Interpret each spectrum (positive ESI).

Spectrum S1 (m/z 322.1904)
Strong (25-100%): 83.0491 [C5H7O+]	154.1225 [C9H16NO+]	169.0759 [C11H9N2+]	322.1905 [precursor]
Weak (0-25%): 72.0808 [C4H10N+]	112.0756 [C6H10NO+]	208.2160
Interpretation: Ion formula probably C20H24N3O+. (p = 0.83). Eluted at 13.8 min.

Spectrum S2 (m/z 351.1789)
Strong (25-100%): 287.1269 [C17H19O4+ (loss of C2H8O2)]	287.1638 [C18H23O3+ (loss of CH2O2 + H2O)]	305.1370 [C17H21O5+ (loss of C2H6O)]	315.1584 [C19H23O4+ (loss of 2 H2O)]	333.1312	333.1676	351.1780 [precursor]
Weak (0-25%): 109.0648 [C7H9O+]	123.0804 [C8H11O+]	161.0959 [C11H13O+]	165.0909 [C10H13O2+]	179.1065 [C11H15O2+]	189.0909 [C12H13O2+]	217.1220 [C14H17O2+]	227.1067	227.1426 [C16H19O+]	229.1222 [C15H17O2+]	241.1220 [C16H17O2+]	245.1167 [C15H17O3+]	245.1528 [C16H21O2+]	255.1370 [C17H19O2+ (loss of C2H8O4)]	259.1320 [C16H19O3+ (loss of C3H8O3)]	269.1526 [C18H21O2+ (loss of CH6O4)]	273.1481 [C17H21O3+ (loss of C2H6O3)]	291.1583 [C17H23O4+ (loss of C2H4O2)]	297.1478 [C19H21O3+ (loss of 3 H2O)]	305.1741 [C18H25O4+ (loss of CH2O2)]	315.1219
Interpretation: Ion C19H27O6+, likely [M+H]+ of C19H26O6; structure open. (p = 0.88). Eluted at 14.2 min.

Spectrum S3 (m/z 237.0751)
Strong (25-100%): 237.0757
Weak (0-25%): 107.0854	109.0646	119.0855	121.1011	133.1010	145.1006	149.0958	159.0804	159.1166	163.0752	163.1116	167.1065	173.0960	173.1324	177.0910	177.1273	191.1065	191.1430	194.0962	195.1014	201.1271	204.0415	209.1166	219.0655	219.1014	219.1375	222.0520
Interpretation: Ion formula probably C12H13O5+. Eluted at 14.3 min.

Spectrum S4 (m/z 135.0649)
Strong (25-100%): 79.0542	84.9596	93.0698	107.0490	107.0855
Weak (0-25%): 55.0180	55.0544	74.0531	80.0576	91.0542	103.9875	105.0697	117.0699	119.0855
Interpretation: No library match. No formula scored well. Small ions: 55.0544 C4H7+. Eluted at 14.5 min.

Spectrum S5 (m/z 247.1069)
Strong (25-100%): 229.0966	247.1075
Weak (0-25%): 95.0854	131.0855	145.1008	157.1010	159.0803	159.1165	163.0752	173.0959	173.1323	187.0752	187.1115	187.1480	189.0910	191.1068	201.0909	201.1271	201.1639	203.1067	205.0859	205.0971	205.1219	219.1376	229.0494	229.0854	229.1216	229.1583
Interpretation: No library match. Ranked ion formulas (unconfirmed): C13H15N2O3+ 0.86. If right, neutral C13H14N2O3, [M+H]+. If C13H15N2O3+: assigned ions: 229.0966 C13H13N2O2+, 205.0971 C11H13N2O2+, 205.0859 C12H13O3+, 191.1068 C12H15O2+, 189.0910 C12H13O2+, 187.0752 C12H11O2+, 173.0959 C12H13O+, 163.0752 C10H11O2+, 159.1165 C12H15+, 159.0803 C11H11O+, 157.1010 C12H13+, 145.1008 C11H13+, 131.0855 C10H11+, 95.0854 C7H11+. Precursor loses H2O to 229.0966, C2H2O to 205.0971. Eluted at 14.8 min.

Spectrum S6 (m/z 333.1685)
Strong (25-100%): 269.1530	287.1633	315.1577	333.1674
Weak (0-25%): 107.0853	109.1010	121.1011	122.0810	135.0803	145.1010	149.0958	151.0752	161.0958	213.1269	227.1424	229.1218	241.1584	245.1530	255.1374	259.1688	269.1891	273.1476	287.1266	287.1998	297.1476	297.1841	315.1209	315.1937
Interpretation: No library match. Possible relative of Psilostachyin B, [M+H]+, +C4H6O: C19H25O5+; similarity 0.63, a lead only. Ranked ion formulas (unconfirmed): C19H25O5+ 0.90. If C19H25O5+: assigned ions: 315.1577 C19H23O4+, 297.1476 C19H21O3+, 287.1633 C18H23O3+, 287.1266 C17H19O4+, 273.1476 C17H21O3+, 269.1530 C18H21O2+, 259.1688 C17H23O2+, 255.1374 C17H19O2+, 245.1530 C16H21O2+, 241.1584 C17H21O+, 229.1218 C15H17O2+, 227.1424 C16H19O+, 213.1269 C15H17O+, 161.0958 C11H13O+, 151.0752 C9H11O2+, 149.0958 C10H13O+, 145.1010 C11H13+, 135.0803 C9H11O+, 121.1011 C9H13+, 109.1010 C8H13+, 107.0853 C8H11+. Precursor loses H2O to 315.1577, CH2O2 to 287.1633, C2H4O2 to 273.1476, CH2O2 + H2O to 269.1530. Eluted at 15.4 min.

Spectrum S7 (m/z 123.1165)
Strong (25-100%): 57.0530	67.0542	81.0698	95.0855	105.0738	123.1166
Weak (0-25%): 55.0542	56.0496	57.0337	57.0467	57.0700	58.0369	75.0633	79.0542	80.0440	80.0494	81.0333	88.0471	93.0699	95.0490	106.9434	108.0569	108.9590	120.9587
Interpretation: Ion formula C9H15+; adduct and structure open. Eluted at 15.5 min.

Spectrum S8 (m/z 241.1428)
Strong (25-100%): 81.0698 [C6H9+]	107.0856 [C8H11+]	109.1012 [C8H13+]	119.0853 [C9H11+]	121.1011 [C9H13+]	123.1164 [C9H15+]	125.0959 [C8H13O+]	135.1168 [C10H15+]	145.1010 [C11H13+ (loss of C2H8O4)]	159.1168 [C12H15+ (loss of CH6O4)]	163.1115 [C11H15O+ (loss of C2H6O3)]	171.1167	177.1272 [C12H17O+ (loss of CH2O2 + H2O)]	181.1014	181.1221 [C11H17O2+ (loss of C2H4O2)]	195.1165	195.1379 [C12H19O2+ (loss of CH2O2)]	196.0638	197.1325	199.1111	199.1480	205.1220 [C13H17O2+ (loss of 2 H2O)]	209.1146	213.1266	223.1117	223.1325 [C13H19O3+ (loss of H2O)]	227.0603	241.1425 [precursor]
Interpretation: Ion formula probably C13H21O4+. (p = 0.84). Eluted at 16.2 min.

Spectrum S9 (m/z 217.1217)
Strong (25-100%): 111.0440 [C6H7O2+]	155.0701	173.0808	199.1116 [C14H15O+ (loss of H2O)]	217.1219 [precursor]
Weak (0-25%): 83.0490 [C5H7O+]	89.0597	101.0597 [C5H9O2+]	119.0856 [C9H11+ (loss of C5H6O2)]	129.0547	131.0853 [C10H11+ (loss of C4H6O2)]	133.1010 [C10H13+ (loss of C4H4O2)]	143.0856 [C11H11+ (loss of C3H6O2)]	145.1011 [C11H13+ (loss of C3H4O2)]	147.0802 [C10H11O+ (loss of C4H6O)]	147.1165 [C11H15+ (loss of C3H2O2)]	157.1013 [C12H13+ (loss of C2H4O2)]	159.1169 [C12H15+ (loss of C2H2O2)]	161.0960 [C11H13O+ (loss of C3H4O)]	171.1167 [C13H15+ (loss of CH2O2)]	173.1325 [C13H17+ (loss of CO2)]	175.0750 [C11H11O2+ (loss of C3H6)]	175.1118 [C12H15O+ (loss of C2H2O)]	189.0907 [C12H13O2+ (loss of C2H4)]	189.1273 [C13H17O+ (loss of CO)]	199.0751	199.0964	199.1479
Interpretation: Ion formula C14H17O2+; adduct and structure open. (p = 0.99). Eluted at 16.4 min.

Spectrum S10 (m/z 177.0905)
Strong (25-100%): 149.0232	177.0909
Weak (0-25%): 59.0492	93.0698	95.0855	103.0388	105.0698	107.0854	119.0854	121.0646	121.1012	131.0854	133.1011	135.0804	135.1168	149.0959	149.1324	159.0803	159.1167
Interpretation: Ion formula C11H13O2+; adduct and structure open. Eluted at 16.6 min.

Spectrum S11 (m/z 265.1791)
Strong (25-100%): 265.1791 [precursor]
Weak (0-25%): 95.0854 [C7H11+]	105.0698 [C8H9+]	107.0854 [C8H11+]	109.1010 [C8H13+]	121.1010 [C9H13+]	133.1009 [C10H13+]	135.0802 [C9H11O+]	145.1011 [C11H13+]	147.1166 [C11H15+]	159.1166 [C12H15+]	163.1116 [C11H15O+]	173.1326 [C13H17+ (loss of C3H8O3)]	177.0908 [C11H13O2+ (loss of C5H12O)]	177.1274 [C12H17O+ (loss of C4H8O2)]	187.1482 [C14H19+ (loss of C2H6O3)]	191.1068 [C12H15O2+ (loss of C4H10O)]	191.1427 [C13H19O+ (loss of C3H6O2)]	201.1274 [C14H17O+ (loss of C2H8O2)]	203.1425 [C14H19O+ (loss of C2H6O2)]	205.1220 [C13H17O2+ (loss of C3H8O)]	205.1588 [C14H21O+ (loss of C2H4O2)]	219.1375 [C14H19O2+ (loss of C2H6O)]	219.1743 [C15H23O+ (loss of CH2O2)]	229.1221	229.1585 [C16H21O+ (loss of 2 H2O)]	247.1324	247.1688 [C16H23O2+ (loss of H2O)]
Interpretation: Ion formula probably C16H25O3+. (p = 0.88). Eluted at 16.6 min.

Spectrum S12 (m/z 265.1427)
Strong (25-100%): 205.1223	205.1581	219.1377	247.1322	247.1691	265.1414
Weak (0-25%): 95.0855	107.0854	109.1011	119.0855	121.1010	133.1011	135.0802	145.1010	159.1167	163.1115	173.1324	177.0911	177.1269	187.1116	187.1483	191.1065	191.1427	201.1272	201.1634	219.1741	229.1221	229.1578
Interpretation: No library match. No formula scored well. Precursor loses H2O to 247.1322, CH2O2 to 219.1377, C2H4O2 to 205.1223, C2H2O3 to 191.1427. Small ions: 173.1324 C13H17+, 163.1115 C11H15O+, 159.1167 C12H15+, 145.1010 C11H13+, 135.0802 C9H11O+, 133.1011 C10H13+, 121.1010 C9H13+, 119.0855 C9H11+, 109.1011 C8H13+, 107.0854 C8H11+, 95.0855 C7H11+. Eluted at 16.6 min.

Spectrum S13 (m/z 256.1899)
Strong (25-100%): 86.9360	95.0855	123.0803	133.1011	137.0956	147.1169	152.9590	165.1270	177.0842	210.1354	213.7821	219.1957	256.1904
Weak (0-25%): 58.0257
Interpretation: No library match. No formula scored well. Precursor loses C3H9NO2 to 165.1270. Small ions: 165.1270 C11H17O+, 123.0803 C8H11O+, 95.0855 C7H11+. Eluted at 16.8 min.

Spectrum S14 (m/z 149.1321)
Strong (25-100%): 84.9596	93.0698 [C7H9+ (loss of C4H8)]	107.0854 [C8H11+ (loss of C3H6)]	121.1010 [C9H13+ (loss of C2H4)]	149.1323 [precursor]
Weak (0-25%): 79.0538 [C6H7+ (loss of C5H10)]	81.0698 [C6H9+ (loss of C5H8)]	88.0687	91.0543 [C7H7+ (loss of C4H10)]	96.9079	102.9703	105.0698 [C8H9+ (loss of C3H8)]	121.0282	121.0647	131.0489	131.0854	133.1012 [C10H13+ (loss of CH4)]
Interpretation: Ion formula C11H17+; adduct and structure open. (p = 1.00). Eluted at 16.9 min.
Structure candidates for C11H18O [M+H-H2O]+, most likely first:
undeca-2,4,8-trien-6-ol, CC=CC=CC(O)CC=CCC, p=0.07
3-[(1S)-4-methylcyclohex-3-en-1-yl]but-2-en-1-ol, CC1=CCC(C(C)=CCO)CC1, p=0.05
C=CC(C)=CCCC(C)(O)C=C (in silico), p=0.04
none of these, p=0.84

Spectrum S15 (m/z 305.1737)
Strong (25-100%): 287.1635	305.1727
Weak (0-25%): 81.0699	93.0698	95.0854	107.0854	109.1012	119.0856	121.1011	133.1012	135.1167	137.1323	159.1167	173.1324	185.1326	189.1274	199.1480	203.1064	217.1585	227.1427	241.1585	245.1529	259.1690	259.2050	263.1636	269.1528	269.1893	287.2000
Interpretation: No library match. No formula scored well. Precursor loses H2O to 287.1635, CH2O2 to 259.1690, C2H4O2 to 245.1529, C5H8O4 to 173.1324. Small ions: 173.1324 C13H17+, 159.1167 C12H15+, 137.1323 C10H17+, 135.1167 C10H15+, 133.1012 C10H13+, 121.1011 C9H13+, 119.0856 C9H11+, 109.1012 C8H13+, 107.0854 C8H11+, 95.0854 C7H11+, 93.0698 C7H9+, 81.0699 C6H9+. Eluted at 17.1 min.

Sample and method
Instrument: Q Exactive HF
Method: LC-HRMS Q Exactive HF, positive mode
Setting: river, Luxembourg monitoring
Extract: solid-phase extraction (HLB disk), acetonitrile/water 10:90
Material: river surface water
Title: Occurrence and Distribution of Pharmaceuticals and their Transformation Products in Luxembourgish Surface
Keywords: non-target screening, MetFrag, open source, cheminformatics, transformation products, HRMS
